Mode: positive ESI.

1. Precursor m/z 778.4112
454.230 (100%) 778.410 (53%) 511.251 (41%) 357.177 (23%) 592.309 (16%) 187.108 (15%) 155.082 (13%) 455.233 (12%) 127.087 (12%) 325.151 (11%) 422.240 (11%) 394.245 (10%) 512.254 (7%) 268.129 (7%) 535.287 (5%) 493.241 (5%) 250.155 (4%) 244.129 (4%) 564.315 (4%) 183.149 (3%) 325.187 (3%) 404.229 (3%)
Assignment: Ion C35H56N9O11+, likely [M+H]+ of C35H55N9O11; structure open. Confidence 0.70. Observed at 2.1 min.
Peak assignments: 778.410 = C35H56N9O11+ precursor | 592.309 = C27H42N7O8+ | 511.251 = C22H35N6O8+ | 325.151 = C14H21N4O5+ | 268.129 = C12H18N3O4+ | 250.155 = C13H20N3O2+ | 187.108 = C8H15N2O3+ | 155.082 = C7H11N2O2+ | 127.087 = C6H11N2O+
Ranked candidates for C35H55N9O11 [M+H]+: CC(C)CC(NC(=O)C1CCCN1C(=O)CN)C(=O)NCC(=O)N1CCCC1C(=O)N1CC(O)CC1C(=O)NCC(=O)N1CCCC1C(=O)NC(C)C(=O)O (in silico), p=11% | something else, p=89%

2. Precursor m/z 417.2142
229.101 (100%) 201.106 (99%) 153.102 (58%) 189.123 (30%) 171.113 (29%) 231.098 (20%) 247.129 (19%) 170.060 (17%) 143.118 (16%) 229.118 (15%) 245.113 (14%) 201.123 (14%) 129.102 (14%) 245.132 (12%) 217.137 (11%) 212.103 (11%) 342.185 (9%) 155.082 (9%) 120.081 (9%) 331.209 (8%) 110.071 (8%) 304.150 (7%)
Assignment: Fragments with one fitting formula: 171.113 C8H15N2O2+, 155.082 C7H11N2O2+, 153.102 C8H13N2O+, 143.118 C7H15N2O+, 110.071 C5H8N3+. Observed at 2.1 min.

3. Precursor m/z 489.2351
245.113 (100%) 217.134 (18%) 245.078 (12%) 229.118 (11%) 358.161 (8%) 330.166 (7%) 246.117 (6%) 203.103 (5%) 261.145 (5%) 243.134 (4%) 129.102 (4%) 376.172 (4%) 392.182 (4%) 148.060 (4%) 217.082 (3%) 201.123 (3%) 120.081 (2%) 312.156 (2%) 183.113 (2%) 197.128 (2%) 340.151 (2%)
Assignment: Candidate ion formulas, none certain: C24H33N4O7+ (92% of fragment height). Observed at 2.1 min.

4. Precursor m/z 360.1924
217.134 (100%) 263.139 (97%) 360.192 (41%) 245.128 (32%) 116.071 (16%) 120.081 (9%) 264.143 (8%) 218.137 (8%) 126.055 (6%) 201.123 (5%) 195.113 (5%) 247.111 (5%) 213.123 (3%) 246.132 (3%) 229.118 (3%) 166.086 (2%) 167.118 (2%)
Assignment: [M+H]+ of C19H25N3O4; a weak lead is Pro-Pro-Phe, O=C(O)C(Cc1ccccc1)NC(=O)C1CCCN1C(=O)C1CCCN1 or something close to it. Likely class: Polypeptides. Confidence 0.55. Observed at 2.2 min.
Peak assignments: 360.192 = C19H26N3O4+ precursor | 263.139 = C14H19N2O3+ (C5H7NO lost) | 245.128 = C14H17N2O2+ | 217.134 = C13H17N2O+ | 201.123 = C9H17N2O3+ | 195.113 = C10H15N2O2+ | 126.055 = C6H8NO2+ | 116.071 = C5H10NO2+
Ranked candidates for C19H25N3O4 [M+H]+: Pro-Pro-Phe, O=C(O)C(Cc1ccccc1)NC(=O)C1CCCN1C(=O)C1CCCN1, p=55% | Pro-Phe-Pro, O=C(NC(Cc1ccccc1)C(=O)N1CCCC1C(=O)O)C1CCCN1, p=9% | something else, p=36%

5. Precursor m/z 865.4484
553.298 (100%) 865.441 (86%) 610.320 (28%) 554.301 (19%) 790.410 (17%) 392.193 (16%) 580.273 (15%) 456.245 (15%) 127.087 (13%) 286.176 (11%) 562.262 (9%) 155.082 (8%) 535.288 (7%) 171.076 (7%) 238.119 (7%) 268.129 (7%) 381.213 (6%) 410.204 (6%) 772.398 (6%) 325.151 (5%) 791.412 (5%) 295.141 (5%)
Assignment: Fragments with one fitting formula: 171.076 C7H11N2O3+, 155.082 C7H11N2O2+, 127.087 C6H11N2O+. Observed at 2.2 min.

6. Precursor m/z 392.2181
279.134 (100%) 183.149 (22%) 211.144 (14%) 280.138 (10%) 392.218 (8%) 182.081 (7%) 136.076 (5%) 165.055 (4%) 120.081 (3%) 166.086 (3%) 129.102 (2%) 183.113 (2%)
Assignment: [M+H]+ of C20H29N3O5; a weak lead is Ile-Pro-Tyr, CCC(C)C(N)C(=O)N1CCCC1C(=O)NC(Cc1ccc(O)cc1)C(=O)O or something close to it. Likely class: Carboxylic acids and derivatives. Confidence 0.52. Observed at 2.2 min.
Peak assignments: 392.218 = C20H30N3O5+ precursor | 279.134 = C14H19N2O4+ | 211.144 = C11H19N2O2+ | 183.149 = C10H19N2O+ | 182.081 = C9H12NO3+ | 165.055 = C9H9O3+
Ranked candidates for C20H29N3O5 [M+H]+: Ile-Pro-Tyr, CCC(C)C(N)C(=O)N1CCCC1C(=O)NC(Cc1ccc(O)cc1)C(=O)O, p=16% | Leu-Pro-Tyr, CC(C)CC(N)C(=O)N1CCCC1C(=O)NC(Cc1ccc(O)cc1)C(=O)O, p=11% | something else, p=73%

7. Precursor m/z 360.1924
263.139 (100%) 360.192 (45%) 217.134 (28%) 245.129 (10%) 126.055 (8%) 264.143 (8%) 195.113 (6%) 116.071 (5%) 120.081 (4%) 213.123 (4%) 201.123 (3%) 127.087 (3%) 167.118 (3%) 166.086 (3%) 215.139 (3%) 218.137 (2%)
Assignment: [M+H]+ of C19H25N3O4; a weak lead is Pro-Pro-Phe, O=C(O)C(Cc1ccccc1)NC(=O)C1CCCN1C(=O)C1CCCN1 or something close to it. Likely class: Polypeptides. Confidence 0.55. Observed at 2.3 min.
Peak assignments: 360.192 = C19H26N3O4+ precursor | 263.139 = C14H19N2O3+ (C5H7NO lost) | 245.129 = C14H17N2O2+ | 217.134 = C13H17N2O+ | 195.113 = C10H15N2O2+ | 126.055 = C6H8NO2+ | 116.071 = C5H10NO2+
Ranked candidates for C19H25N3O4 [M+H]+: Pro-Pro-Phe, O=C(O)C(Cc1ccccc1)NC(=O)C1CCCN1C(=O)C1CCCN1, p=55% | Pro-Phe-Pro, O=C(NC(Cc1ccccc1)C(=O)N1CCCC1C(=O)O)C1CCCN1, p=7% | Phe-Pro-Pro, NC(Cc1ccccc1)C(=O)N1CCCC1C(=O)N1CCCC1C(=O)O, p=3% | something else, p=35%

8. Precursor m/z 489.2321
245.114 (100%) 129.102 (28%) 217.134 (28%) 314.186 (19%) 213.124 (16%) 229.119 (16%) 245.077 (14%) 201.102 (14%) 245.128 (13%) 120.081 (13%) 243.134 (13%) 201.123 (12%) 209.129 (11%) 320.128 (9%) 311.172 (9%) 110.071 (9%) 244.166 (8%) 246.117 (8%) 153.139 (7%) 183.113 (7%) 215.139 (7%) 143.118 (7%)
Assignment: Fragments with one fitting formula: 153.139 C9H17N2+, 143.118 C7H15N2O+, 110.071 C5H8N3+. Observed at 2.3 min.

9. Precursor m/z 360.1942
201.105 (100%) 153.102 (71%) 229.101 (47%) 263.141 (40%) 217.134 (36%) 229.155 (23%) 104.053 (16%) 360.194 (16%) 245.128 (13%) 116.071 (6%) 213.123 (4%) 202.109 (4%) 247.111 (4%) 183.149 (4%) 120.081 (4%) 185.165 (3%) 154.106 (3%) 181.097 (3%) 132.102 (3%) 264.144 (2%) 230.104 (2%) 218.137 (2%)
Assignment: Ion C16H30N3O4S+, likely [M+H]+ of C16H29N3O4S; structure open. Confidence 0.86. Observed at 2.4 min.
Peak assignments: 360.194 = C16H30N3O4S+ precursor | 247.111 = C10H19N2O3S+ | 245.128 = C14H17N2O2+ | 229.155 = C11H21N2O3+ | 229.101 = C10H17N2O2S+ | 217.134 = C13H17N2O+ | 213.123 = C10H17N2O3+ | 201.105 = C9H17N2OS+ | 153.102 = C8H13N2O+ | 116.071 = C5H10NO2+ | 104.053 = C4H10NS+

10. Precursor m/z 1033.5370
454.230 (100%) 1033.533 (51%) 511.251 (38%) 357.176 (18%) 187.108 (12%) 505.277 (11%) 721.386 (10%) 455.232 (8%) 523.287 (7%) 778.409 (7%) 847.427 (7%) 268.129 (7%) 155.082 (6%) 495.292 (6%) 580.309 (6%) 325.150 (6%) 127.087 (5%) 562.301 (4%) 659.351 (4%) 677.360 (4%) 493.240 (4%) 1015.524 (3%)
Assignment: Fragments with one fitting formula: 155.082 C7H11N2O2+, 127.087 C6H11N2O+. Observed at 2.4 min.

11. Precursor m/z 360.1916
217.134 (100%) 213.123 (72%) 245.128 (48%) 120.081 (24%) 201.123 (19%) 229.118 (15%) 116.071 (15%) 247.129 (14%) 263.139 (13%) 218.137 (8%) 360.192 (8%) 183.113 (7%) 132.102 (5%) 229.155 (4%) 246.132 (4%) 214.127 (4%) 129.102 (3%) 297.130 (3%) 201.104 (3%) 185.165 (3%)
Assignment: [M+H]+ of C19H25N3O4; probably Phe-Pro-Pro, NC(Cc1ccccc1)C(=O)N1CCCC1C(=O)N1CCCC1C(=O)O or a near isomer. Likely class: Polypeptides. Confidence 0.74. Observed at 2.5 min.
Peak assignments: 360.192 = C19H26N3O4+ precursor | 263.139 = C14H19N2O3+ (C5H7NO lost) | 245.128 = C14H17N2O2+ | 229.155 = C11H21N2O3+ | 229.118 = C10H17N2O4+ | 217.134 = C13H17N2O+ | 213.123 = C10H17N2O3+ | 201.123 = C9H17N2O3+ | 183.113 = C9H15N2O2+ | 132.102 = C6H14NO2+ | 116.071 = C5H10NO2+
Ranked candidates for C19H25N3O4 [M+H]+: Phe-Pro-Pro, NC(Cc1ccccc1)C(=O)N1CCCC1C(=O)N1CCCC1C(=O)O, p=74% | Pro-Phe-Pro, O=C(NC(Cc1ccccc1)C(=O)N1CCCC1C(=O)O)C1CCCN1, p=6% | something else, p=20%

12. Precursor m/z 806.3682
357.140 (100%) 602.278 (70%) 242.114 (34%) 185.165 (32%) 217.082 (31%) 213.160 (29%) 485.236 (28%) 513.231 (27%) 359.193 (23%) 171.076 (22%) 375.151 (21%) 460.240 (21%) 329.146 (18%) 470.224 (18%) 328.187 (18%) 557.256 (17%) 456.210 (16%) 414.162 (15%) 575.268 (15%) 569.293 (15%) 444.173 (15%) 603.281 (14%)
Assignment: Fragments with one fitting formula: 171.076 C7H11N2O3+. Observed at 2.5 min.

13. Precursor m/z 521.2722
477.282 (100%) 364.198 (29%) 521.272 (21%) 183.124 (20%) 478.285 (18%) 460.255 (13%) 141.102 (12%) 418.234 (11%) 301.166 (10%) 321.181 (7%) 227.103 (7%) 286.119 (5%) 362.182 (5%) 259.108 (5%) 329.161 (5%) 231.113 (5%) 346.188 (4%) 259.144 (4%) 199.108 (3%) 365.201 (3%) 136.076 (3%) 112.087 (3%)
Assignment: Tentative composition C24H37N6O7+. Confidence 0.60. Observed at 2.5 min.
Peak assignments: 521.272 = C24H37N6O7+ precursor | 477.282 = C23H37N6O5+ (CO2 lost) | 460.255 = C23H34N5O5+ (CH3NO2 lost) | 418.234 = C22H32N3O5+ | 364.198 = C17H26N5O4+ | 362.182 = C17H24N5O4+ | 321.181 = C17H25N2O4+ | 286.119 = C15H16N3O3+ | 259.144 = C15H19N2O2+ | 259.108 = C14H15N2O3+ | 231.113 = C13H15N2O2+ | 227.103 = C10H15N2O4+ | 183.124 = C8H15N4O+ | 141.102 = C7H13N2O+

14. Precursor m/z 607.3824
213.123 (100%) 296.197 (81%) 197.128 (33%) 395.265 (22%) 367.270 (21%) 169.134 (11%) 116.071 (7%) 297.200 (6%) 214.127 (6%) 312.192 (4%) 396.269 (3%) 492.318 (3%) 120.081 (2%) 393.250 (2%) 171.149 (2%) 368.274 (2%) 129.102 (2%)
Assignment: [M+H]+ of C30H50N6O7; a weak lead is CC(C)C(NC(=O)C1CCCN1)C(=O)NC(C(=O)NC(C(=O)N1CCCC1C(=O)N1CCCC1C(=O)O)C(C)C)C(C)C or something close to it. Likely class: Polypeptides. Confidence 0.65. Observed at 2.5 min.
Peak assignments: 395.265 = C20H35N4O4+ | 312.192 = C15H26N3O4+ | 296.197 = C15H26N3O3+ | 213.123 = C10H17N2O3+ | 197.128 = C10H17N2O2+ | 169.134 = C9H17N2O+ | 116.071 = C5H10NO2+
Ranked candidates for C30H50N6O7 [M+H]+: CC(C)C(NC(=O)C1CCCN1)C(=O)NC(C(=O)NC(C(=O)N1CCCC1C(=O)N1CCCC1C(=O)O)C(C)C)C(C)C, p=65% | CC(C)C(N)C(=O)N1CCCC1C(=O)NC(C(=O)NC(C(=O)N1CCCC1C(=O)N1CCCC1C(=O)O)C(C)C)C(C)C (in silico), p=4% | something else, p=31%

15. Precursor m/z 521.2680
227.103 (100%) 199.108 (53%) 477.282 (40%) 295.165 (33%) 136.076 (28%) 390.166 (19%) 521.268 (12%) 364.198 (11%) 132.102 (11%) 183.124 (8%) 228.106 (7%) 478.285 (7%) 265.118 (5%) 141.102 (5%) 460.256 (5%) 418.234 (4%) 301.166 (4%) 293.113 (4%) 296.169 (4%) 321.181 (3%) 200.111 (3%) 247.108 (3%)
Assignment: Fragments with one fitting formula: 132.102 C6H14NO2+. Observed at 2.5 min.

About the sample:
Species: Pseudomonas sp. OV546
MS platform: Q Exactive
Extract: methanol-water (1:1)
Strain: Pseudomonas sp. OV546
Material: culture supernatant
Medium: R2A
Method: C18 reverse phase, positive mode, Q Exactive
Title: Populus trees 153 microbial isolates
Keywords: Populus tree, Plant-microbiome
Accession: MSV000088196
